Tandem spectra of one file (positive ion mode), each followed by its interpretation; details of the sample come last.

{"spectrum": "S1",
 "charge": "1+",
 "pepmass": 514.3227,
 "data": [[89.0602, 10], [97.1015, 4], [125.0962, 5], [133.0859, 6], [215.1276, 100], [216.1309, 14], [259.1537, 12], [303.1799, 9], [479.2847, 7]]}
Likely formula C23H44O11 ([M+NH4]+, ion C23H48NO11+). Elutes at 3.4 min.
Possible structures for C23H44O11 [M+NH4]+ (probability): O=C(O)CCCCCCCC(=O)OCCOCCOCCOCCOCCOCCOCCO (in silico): 0.15; O=C(CCCCCCCC(=O)OCCOCCOCCOCCO)OCCOCCOCCO (in silico): 0.07; none of these: 0.78

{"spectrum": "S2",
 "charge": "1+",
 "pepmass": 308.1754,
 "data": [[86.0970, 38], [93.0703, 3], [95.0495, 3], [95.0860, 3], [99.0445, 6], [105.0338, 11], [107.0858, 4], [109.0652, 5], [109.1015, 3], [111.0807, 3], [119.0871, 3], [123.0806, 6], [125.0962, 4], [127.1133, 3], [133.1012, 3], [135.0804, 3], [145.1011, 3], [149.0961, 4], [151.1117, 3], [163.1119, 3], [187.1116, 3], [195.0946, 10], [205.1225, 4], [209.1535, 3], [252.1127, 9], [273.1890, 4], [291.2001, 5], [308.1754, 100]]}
Tentative formulas, best first: C19H22N3O+, score 0.38. Precursor loses C4H8 to 252.1127. Fragments with one fitting formula: 149.0961 C10H13O+, 135.0804 C9H11O+, 125.0962 C8H13O+, 123.0806 C8H11O+, 109.0652 C7H9O+, 107.0858 C8H11+, 99.0445 C5H7O2+, 86.0970 C5H12N+. Elutes at 3.4 min.

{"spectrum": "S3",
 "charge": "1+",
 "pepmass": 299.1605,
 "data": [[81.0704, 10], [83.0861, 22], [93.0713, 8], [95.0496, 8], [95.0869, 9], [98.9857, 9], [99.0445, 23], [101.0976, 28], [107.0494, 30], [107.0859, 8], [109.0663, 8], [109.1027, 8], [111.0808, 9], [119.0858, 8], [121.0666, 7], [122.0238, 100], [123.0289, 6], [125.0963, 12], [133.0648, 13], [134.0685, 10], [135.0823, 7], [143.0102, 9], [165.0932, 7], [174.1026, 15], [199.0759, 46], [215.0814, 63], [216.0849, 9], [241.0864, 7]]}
Tentative composition C12H28O6P+. A better scan would help confirm this. Elutes at 3.4 min.

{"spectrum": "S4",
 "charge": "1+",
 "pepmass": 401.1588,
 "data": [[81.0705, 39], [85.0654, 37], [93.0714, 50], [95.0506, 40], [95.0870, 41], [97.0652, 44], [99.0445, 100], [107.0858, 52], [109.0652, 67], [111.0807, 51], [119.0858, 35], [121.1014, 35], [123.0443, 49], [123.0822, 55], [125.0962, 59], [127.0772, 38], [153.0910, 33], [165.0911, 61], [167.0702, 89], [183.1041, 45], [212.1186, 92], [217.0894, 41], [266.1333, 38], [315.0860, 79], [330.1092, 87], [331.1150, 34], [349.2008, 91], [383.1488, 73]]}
Tentative composition C22H25O7+. Elutes at 3.4 min.

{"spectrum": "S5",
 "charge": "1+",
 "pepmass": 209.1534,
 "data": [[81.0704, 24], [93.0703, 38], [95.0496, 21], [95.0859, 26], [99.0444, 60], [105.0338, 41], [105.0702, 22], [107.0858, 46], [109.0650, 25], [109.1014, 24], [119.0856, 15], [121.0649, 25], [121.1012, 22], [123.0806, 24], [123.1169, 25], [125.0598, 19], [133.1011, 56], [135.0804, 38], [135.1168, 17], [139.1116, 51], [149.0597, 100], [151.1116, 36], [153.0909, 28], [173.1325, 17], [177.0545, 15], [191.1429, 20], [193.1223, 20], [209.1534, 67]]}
Likely formula C13H20O2 ([M+H]+, ion C13H21O2+). Elutes at 3.3 min.

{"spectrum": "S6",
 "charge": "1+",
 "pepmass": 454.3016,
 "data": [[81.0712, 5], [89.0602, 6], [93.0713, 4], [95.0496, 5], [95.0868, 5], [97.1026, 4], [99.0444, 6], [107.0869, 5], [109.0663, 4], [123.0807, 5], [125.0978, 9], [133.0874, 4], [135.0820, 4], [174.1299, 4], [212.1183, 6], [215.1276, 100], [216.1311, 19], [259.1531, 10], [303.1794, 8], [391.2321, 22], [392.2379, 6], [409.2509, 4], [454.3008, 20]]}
Likely formula C21H40O9 ([M+NH4]+, ion C21H44NO9+). A better scan would help confirm this. Elutes at 3.3 min.

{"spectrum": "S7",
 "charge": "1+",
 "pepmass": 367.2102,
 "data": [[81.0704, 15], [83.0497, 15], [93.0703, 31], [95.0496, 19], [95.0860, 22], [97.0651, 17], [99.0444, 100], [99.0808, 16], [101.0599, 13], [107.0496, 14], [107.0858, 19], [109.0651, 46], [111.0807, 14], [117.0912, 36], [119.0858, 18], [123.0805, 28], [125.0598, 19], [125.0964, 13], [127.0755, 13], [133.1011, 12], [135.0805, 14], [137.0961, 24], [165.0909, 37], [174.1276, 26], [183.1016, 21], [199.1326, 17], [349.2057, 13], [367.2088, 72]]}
Tentative formulas, best first: C20H31O6+, score 0.30. Fragments with one fitting formula: 174.1276 C12H16N+, 137.0961 C9H13O+, 123.0805 C8H11O+, 117.0912 C6H13O2+, 109.0651 C7H9O+, 99.0444 C5H7O2+, 95.0860 C7H11+, 93.0703 C7H9+. Elutes at 3.3 min.

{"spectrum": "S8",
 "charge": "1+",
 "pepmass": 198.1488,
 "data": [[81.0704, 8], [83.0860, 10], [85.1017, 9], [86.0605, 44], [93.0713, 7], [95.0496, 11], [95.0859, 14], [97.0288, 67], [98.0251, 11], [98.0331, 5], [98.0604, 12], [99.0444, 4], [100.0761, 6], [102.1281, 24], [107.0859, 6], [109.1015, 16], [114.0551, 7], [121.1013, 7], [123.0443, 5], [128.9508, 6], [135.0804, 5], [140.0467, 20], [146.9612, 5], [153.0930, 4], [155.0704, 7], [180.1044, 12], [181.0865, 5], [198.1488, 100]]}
Likely formula C11H19NO2 ([M+H]+, ion C11H20NO2+). Elutes at 3.4 min.
Possible structures for C11H19NO2 [M+H]+ (probability): N-hexyl-4-oxopent-2-enamide, CCCCCCNC(=O)C=CC(C)=O: 0.12; none of these: 0.88

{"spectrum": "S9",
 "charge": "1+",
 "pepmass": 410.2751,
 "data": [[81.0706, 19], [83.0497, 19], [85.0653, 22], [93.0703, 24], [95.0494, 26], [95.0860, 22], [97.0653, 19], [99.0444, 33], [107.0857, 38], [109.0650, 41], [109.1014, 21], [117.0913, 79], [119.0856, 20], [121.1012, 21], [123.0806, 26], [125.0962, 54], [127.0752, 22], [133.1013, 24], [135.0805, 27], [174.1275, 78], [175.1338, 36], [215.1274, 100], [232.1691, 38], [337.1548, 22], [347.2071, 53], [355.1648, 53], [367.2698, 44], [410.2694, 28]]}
Tentative formulas, best first: C19H40NO8+, score 0.47. Precursor loses HNCO to 367.2698. Fragments with one fitting formula: 174.1275 C12H16N+, 135.0805 C9H11O+, 125.0962 C8H13O+, 123.0806 C8H11O+, 117.0913 C6H13O2+, 109.0650 C7H9O+, 107.0857 C8H11+, 99.0444 C5H7O2+. Elutes at 3.2 min.

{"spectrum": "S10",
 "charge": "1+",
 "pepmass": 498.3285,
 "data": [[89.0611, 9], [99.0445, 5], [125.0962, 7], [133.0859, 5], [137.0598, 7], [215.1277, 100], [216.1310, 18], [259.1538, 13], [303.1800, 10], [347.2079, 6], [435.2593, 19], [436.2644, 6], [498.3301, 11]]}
Tentative composition C23H48NO10+. Elutes at 3.4 min.

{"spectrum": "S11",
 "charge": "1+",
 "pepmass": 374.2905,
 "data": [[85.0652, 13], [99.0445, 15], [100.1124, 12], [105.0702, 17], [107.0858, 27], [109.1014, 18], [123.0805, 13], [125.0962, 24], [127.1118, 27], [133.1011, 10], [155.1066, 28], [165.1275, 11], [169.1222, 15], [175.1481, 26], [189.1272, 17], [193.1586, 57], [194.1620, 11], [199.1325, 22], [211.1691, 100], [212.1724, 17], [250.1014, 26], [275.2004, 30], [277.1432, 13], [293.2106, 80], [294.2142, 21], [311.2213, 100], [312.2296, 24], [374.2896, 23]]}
Tentative composition C20H40NO5+. This ion alone may not settle the call. Elutes at 3.4 min.

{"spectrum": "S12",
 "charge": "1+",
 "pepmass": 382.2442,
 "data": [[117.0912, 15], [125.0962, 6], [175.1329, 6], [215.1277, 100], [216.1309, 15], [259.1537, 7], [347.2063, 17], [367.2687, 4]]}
Likely formula C17H32O8 ([M+NH4]+, ion C17H36NO8+). Much of the strong signal is not assigned to this ion. Elutes at 3.2 min.

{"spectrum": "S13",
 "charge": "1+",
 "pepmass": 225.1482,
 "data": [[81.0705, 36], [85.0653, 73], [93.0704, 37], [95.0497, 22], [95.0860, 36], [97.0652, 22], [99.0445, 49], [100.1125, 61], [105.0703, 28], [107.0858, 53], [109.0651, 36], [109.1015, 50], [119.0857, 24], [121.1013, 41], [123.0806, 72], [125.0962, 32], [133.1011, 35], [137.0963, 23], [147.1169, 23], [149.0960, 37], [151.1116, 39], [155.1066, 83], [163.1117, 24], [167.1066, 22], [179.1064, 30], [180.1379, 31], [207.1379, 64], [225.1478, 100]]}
Likely formula C13H20O3 ([M+H]+, ion C13H21O3+). Elutes at 3.4 min.

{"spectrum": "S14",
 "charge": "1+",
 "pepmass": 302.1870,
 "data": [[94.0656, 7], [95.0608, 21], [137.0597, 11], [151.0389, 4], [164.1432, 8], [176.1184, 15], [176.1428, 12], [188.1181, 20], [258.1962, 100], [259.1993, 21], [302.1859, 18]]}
Tentative formulas, best first: C17H24N3O2+, score 0.46. Fragments with one fitting formula: 164.1432 C11H18N+, 95.0608 C5H7N2+, 94.0656 C6H8N+. Elutes at 3.3 min.

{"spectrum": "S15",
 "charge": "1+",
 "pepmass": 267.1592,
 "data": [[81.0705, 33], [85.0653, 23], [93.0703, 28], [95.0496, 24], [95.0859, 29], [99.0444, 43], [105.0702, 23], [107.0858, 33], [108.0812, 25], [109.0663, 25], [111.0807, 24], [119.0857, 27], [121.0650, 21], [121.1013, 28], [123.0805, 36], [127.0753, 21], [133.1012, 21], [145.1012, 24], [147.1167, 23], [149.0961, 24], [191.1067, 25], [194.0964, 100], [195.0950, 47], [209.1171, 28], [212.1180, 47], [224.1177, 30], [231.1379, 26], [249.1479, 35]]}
Precursor loses H2O to 249.1479, 2 H2O to 231.1379. Fragments with one fitting formula: 123.0805 C8H11O+, 119.0857 C9H11+, 108.0812 C7H10N+, 107.0858 C8H11+, 99.0444 C5H7O2+, 95.0859 C7H11+, 93.0703 C7H9+, 81.0705 C6H9+. Elutes at 3.2 min.

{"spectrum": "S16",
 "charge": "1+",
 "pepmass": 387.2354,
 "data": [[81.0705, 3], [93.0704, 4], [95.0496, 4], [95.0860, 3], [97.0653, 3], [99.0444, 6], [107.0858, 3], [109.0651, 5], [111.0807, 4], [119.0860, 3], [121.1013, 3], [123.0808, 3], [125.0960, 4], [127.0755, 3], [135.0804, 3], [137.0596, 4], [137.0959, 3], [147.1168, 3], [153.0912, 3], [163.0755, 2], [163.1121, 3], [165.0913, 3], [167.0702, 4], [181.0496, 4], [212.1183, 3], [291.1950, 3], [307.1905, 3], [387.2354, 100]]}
Tentative composition C18H36NaO7+. This ion alone may not settle the call. Elutes at 3.3 min.

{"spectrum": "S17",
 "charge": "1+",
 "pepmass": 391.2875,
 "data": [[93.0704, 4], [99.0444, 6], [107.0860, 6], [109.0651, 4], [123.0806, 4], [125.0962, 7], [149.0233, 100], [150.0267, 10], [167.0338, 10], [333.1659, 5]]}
Tentative formulas, best first: C21H43O4S+, score 0.37. Fragments with one fitting formula: 125.0962 C8H13O+, 107.0860 C8H11+, 99.0444 C5H7O2+. Elutes at 3.3 min.

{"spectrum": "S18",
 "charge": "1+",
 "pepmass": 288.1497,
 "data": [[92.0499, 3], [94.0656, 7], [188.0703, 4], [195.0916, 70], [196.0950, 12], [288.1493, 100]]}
Tentatively Triphenylguanidine, c1ccc(N=C(Nc2ccccc2)Nc2ccccc2)cc1 (C19H17N3, [M+H]+). Elutes at 3.3 min.
Possible structures for C19H17N3 [M+H]+ (probability): Triphenylguanidine, c1ccc(N=C(Nc2ccccc2)Nc2ccccc2)cc1: 0.65; none of these: 0.35

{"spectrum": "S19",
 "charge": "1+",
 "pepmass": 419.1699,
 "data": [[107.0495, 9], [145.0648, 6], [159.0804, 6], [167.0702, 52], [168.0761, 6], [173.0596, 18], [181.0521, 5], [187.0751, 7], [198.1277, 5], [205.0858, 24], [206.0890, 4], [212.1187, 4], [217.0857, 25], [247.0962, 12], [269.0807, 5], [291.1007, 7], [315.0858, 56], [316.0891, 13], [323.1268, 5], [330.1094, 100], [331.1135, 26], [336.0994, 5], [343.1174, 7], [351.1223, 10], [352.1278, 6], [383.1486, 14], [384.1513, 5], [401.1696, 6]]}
[M+H]+ of C22H26O8; probably syringaresinol, COc1cc(C2OCC3C(c4cc(OC)c(O)c(OC)c4)OCC23)cc(OC)c1O or a near isomer. Elutes at 3.3 min.
Possible structures for C22H26O8 [M+H]+ (probability): syringaresinol, COc1cc(C2OCC3C(c4cc(OC)c(O)c(OC)c4)OCC23)cc(OC)c1O: 0.33; none of these: 0.67

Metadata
Study organism: Bike
Acquired on: Q Exactive
Preparation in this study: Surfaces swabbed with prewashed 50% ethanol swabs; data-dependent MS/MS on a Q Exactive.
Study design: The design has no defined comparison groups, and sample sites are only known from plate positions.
Setting: bike and helmet surfaces
Material: swab of bike, helmet or lock surface
Extract: 50% ethanol swab
Data set: Wide MS Course Human Habitat Group 1
